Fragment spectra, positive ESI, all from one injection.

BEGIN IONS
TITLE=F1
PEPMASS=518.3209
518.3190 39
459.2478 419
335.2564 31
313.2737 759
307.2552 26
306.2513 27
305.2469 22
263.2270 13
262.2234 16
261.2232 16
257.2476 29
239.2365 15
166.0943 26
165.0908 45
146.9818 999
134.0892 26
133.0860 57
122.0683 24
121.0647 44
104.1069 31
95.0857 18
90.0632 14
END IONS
Ion C24H50NNaO7P+, likely [M+Na]+ of C24H50NO7P; structure open. Estimated probability 0.98. Eluted at 1017 s.

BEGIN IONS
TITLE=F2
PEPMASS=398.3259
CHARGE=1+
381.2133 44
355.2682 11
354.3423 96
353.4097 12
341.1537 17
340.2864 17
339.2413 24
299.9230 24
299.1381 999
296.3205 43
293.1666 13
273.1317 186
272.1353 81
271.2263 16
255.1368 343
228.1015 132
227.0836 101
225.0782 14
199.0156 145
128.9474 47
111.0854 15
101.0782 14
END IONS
Ion formula C23H44NO4+; adduct and structure open. A better scan would help confirm this. Some main peaks are unassigned, so the spectrum may be mixed. Eluted at 986 s.

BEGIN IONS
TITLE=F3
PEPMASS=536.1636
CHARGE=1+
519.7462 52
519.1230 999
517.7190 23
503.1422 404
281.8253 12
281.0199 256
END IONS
Reads as siloxane background ion. A better scan would help confirm this. Estimated probability 0.93. Eluted at 1057 s.

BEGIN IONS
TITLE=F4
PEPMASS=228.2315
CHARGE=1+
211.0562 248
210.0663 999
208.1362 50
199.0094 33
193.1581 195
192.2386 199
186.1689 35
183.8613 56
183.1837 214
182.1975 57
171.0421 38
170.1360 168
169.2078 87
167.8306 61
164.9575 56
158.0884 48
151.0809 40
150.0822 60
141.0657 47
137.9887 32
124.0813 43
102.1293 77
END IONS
Tentative composition C14H30NO+. Some main peaks are unassigned, so the spectrum may be mixed. Eluted at 1023 s.

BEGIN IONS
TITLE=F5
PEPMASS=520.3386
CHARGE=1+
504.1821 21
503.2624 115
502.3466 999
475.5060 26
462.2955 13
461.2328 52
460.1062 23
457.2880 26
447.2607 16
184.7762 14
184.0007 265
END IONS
Tentative composition C26H51NO7P+. Some main peaks are unassigned, so the spectrum may be mixed. Eluted at 990 s.

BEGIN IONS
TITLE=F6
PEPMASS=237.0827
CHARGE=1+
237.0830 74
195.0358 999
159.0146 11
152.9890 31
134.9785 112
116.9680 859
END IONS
Probably not a sample metabolite as such: calcium adduct ion, CaC8H21O3S+. Estimated probability 0.93. Eluted at 1013 s.

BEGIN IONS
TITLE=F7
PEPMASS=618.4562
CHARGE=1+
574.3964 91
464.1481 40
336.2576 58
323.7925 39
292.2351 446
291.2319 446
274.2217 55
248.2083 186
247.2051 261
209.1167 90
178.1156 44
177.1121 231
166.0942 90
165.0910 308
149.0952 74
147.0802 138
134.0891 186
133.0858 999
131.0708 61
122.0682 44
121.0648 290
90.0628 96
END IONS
Small ions: 133.0858 C6H13O3+, 131.0708 C6H11O3+, 121.0648 C8H9O+. Often a marker: 133.0858 (polyethylene glycol unit); isomers are possible. Eluted at 922 s.

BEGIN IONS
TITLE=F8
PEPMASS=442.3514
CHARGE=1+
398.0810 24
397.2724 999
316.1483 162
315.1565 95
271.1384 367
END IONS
Ion formula C25H48NO5+; adduct and structure open. A better scan would help confirm this. Some main peaks are unassigned, so the spectrum may be mixed. Eluted at 931 s.

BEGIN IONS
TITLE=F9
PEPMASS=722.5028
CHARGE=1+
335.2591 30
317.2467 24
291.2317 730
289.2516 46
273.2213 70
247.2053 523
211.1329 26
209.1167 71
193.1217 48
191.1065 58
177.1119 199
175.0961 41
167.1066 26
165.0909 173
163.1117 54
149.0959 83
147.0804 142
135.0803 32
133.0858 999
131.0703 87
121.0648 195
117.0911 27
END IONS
[M+NH4]+ of C37H68O12; a weak lead is CCCCCCCCCc1ccc(OCCOCCOCCOCCOCCOCCOCCOCCOCCOCCOCCO)cc1 or something close to it. Estimated probability 0.53. Eluted at 874 s.
Chance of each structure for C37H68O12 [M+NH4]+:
  CCCCCCCCCc1ccc(OCCOCCOCCOCCOCCOCCOCCOCCOCCOCCOCCO)cc1, p=0.22
  CCCCCCC(C)(C)c1ccc(OCCOCCOCCOCCOCCOCCOCCOCCOCCOCCOCCO)cc1, p=0.05
  CCC(C)CCC(CC)c1ccc(OCCOCCOCCOCCOCCOCCOCCOCCOCCOCCOCCO)cc1, p=0.05
  CCCCCC(C)(CC)c1ccc(OCCOCCOCCOCCOCCOCCOCCOCCOCCOCCOCCO)cc1, p=0.04
  other, p=0.64

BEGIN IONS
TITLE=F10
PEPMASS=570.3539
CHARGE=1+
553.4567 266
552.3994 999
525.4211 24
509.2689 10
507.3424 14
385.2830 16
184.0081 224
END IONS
Ion formula C30H53NO7P+; adduct and structure open. A better scan would help confirm this. Some main peaks are unassigned, so the spectrum may be mixed. Eluted at 963 s.

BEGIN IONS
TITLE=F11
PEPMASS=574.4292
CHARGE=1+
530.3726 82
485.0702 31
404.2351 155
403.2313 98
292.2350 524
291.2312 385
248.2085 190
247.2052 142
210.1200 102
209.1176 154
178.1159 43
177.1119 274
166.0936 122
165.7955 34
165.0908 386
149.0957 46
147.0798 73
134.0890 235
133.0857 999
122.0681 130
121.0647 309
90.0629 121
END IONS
Tentative composition C31H60NO8+. The call may need more than this one scan. Estimated probability 0.57. Eluted at 935 s.

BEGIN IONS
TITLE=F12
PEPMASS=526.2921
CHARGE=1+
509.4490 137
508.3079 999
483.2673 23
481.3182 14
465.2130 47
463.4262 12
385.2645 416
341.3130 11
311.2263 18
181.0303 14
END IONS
Tentative composition C27H45NO7P+. Some main peaks are unassigned, so the spectrum may be mixed. Eluted at 927 s.

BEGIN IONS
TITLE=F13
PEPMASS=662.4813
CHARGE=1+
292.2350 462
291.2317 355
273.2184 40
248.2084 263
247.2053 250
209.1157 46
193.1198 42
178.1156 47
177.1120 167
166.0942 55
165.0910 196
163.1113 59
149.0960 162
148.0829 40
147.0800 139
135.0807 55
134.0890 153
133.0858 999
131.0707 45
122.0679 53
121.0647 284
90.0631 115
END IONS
Ion C35H68NO10+, likely [M+NH4]+ of C35H64O10; structure open. A better scan would help confirm this. Estimated probability 0.72. Eluted at 918 s.
Chance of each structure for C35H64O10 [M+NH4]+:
  CCCCCCCCCc1ccc(OCCOCCOCCOCCOCCOCCOCCOCCOCCOCC)cc1, p=0.13
  CCCCCCCCCCCc1ccc(OCCOCCOCCOCCOCCOCCOCCOCCOCCO)cc1 (in silico), p=0.03
  other, p=0.84

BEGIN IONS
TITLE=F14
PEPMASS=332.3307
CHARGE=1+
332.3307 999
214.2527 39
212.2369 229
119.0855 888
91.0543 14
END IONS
[M]+ of C23H42N; a weak lead is dodecyl-[(4-ethylphenyl)methyl]-dimethylazanium, CCCCCCCCCCCC[N+](C)(C)Cc1ccc(CC)cc1 or something close to it. Estimated probability 0.52. Eluted at 964 s.
Chance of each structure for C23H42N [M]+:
  dodecyl-[(4-ethylphenyl)methyl]-dimethylazanium, CCCCCCCCCCCC[N+](C)(C)Cc1ccc(CC)cc1, p=0.42
  other, p=0.58

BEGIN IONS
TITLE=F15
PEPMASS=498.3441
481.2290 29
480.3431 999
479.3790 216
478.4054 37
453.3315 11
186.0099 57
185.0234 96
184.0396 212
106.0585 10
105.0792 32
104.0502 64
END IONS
Tentative composition C24H51NO7P+. What was isolated is the M+2 isotope of that ion. Eluted at 1056 s.

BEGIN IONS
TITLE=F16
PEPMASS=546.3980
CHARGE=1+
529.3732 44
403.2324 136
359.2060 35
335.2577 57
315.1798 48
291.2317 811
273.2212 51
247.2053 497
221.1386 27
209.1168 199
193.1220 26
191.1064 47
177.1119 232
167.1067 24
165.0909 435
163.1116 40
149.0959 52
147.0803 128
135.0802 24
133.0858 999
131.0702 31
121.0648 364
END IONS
[M+NH4]+ of C29H52O8; a weak lead is CCCCCCCCCc1ccc(OCCOCCOCCOCCOCCOCCOCCO)cc1 or something close to it. Estimated probability 0.51. Eluted at 917 s.
Chance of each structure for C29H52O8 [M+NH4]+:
  CCCCCCCCCc1ccc(OCCOCCOCCOCCOCCOCCOCCO)cc1, p=0.11
  CCCCCCC(C)(C)c1ccc(OCCOCCOCCOCCOCCOCCOCCO)cc1, p=0.11
  other, p=0.78

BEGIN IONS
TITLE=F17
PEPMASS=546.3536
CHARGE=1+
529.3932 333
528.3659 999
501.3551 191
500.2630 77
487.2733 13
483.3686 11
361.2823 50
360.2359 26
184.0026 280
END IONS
Ion formula C28H53NO7P+; adduct and structure open. A better scan would help confirm this. Some main peaks are unassigned, so the spectrum may be mixed. Eluted at 1048 s.

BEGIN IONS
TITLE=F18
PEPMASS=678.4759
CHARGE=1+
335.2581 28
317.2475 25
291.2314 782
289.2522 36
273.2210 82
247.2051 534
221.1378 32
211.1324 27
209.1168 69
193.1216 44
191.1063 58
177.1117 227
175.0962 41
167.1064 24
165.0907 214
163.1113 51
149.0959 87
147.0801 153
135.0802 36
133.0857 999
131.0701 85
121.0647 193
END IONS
[M+NH4]+ of C35H64O11; a weak lead is CCCCCCCCCc1ccc(OCCOCCOCCOCCOCCOCCOCCOCCOCCOCCO)cc1 or something close to it. Class: Phenol ethers. Estimated probability 0.53. Eluted at 888 s.
Chance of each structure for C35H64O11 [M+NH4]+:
  CCCCCCCCCc1ccc(OCCOCCOCCOCCOCCOCCOCCOCCOCCOCCO)cc1, p=0.18
  CC(C)CC(C)CC(C)c1ccc(OCCOCCOCCOCCOCCOCCOCCOCCOCCOCCO)cc1, p=0.06
  CCC(C)CCC(CC)c1ccc(OCCOCCOCCOCCOCCOCCOCCOCCOCCOCCO)cc1, p=0.06
  CCCCCCC(C)(C)c1ccc(OCCOCCOCCOCCOCCOCCOCCOCCOCCOCCO)cc1, p=0.04
  CC(C)CCCCCCc1ccc(OCCOCCOCCOCCOCCOCCOCCOCCOCCOCCO)cc1, p=0.03
  other, p=0.63

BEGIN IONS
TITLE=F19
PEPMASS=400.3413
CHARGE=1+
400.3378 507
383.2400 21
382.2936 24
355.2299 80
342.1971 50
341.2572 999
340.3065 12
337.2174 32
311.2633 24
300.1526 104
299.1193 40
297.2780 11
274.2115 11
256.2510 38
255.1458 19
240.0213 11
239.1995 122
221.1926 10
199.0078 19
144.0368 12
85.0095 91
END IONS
Ranked ion formulas (unconfirmed): C23H46NO4+ (score 0.39, explains 33%). Eluted at 1064 s.

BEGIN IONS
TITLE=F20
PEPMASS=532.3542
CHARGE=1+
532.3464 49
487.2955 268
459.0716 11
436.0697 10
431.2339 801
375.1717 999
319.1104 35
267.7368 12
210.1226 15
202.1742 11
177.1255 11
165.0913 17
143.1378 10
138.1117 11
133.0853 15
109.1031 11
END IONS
Ranked ion formulas (unconfirmed): C31H51NO4P+ (score 0.29, explains 75%). Eluted at 986 s.

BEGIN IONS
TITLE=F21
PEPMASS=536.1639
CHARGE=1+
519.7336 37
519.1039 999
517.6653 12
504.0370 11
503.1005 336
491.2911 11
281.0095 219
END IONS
Reads as siloxane background ion. A better scan would help confirm this. Estimated probability 0.93. Eluted at 994 s.

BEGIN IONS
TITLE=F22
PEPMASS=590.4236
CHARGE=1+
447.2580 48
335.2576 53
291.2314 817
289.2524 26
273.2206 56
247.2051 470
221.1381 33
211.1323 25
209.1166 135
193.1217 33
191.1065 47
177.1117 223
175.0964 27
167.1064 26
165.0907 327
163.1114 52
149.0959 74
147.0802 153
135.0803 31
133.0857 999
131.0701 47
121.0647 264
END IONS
[M+NH4]+ of C31H56O9; a weak lead is CCCCCCCCCc1ccc(OCCOCCOCCOCCOCCOCCOCCOCCO)cc1 or something close to it. Estimated probability 0.52. Eluted at 917 s.
Chance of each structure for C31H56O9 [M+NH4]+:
  CCCCCCCCCc1ccc(OCCOCCOCCOCCOCCOCCOCCOCCO)cc1, p=0.32
  CCCCCCC(C)(C)c1ccc(OCCOCCOCCOCCOCCOCCOCCOCCO)cc1, p=0.06
  CCC(C)CCC(CC)c1ccc(OCCOCCOCCOCCOCCOCCOCCOCCO)cc1, p=0.04
  CCCCC(CCCC)c1ccc(OCCOCCOCCOCCOCCOCCOCCOCCO)cc1, p=0.04
  CCCCCC(C)(CC)c1ccc(OCCOCCOCCOCCOCCOCCOCCOCCO)cc1, p=0.03
  other, p=0.51

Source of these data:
Organism or sample type: Mus musculus
MS platform: LTQ Orbitrap Velos Pro
Preparation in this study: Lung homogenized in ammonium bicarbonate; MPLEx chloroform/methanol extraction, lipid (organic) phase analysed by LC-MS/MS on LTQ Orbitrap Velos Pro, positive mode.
Material: lung
Method: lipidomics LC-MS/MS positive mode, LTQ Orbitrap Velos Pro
Time: 1 days
Data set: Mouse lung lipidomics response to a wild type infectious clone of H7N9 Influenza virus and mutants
Keywords: omics, lipidomics, H7N9
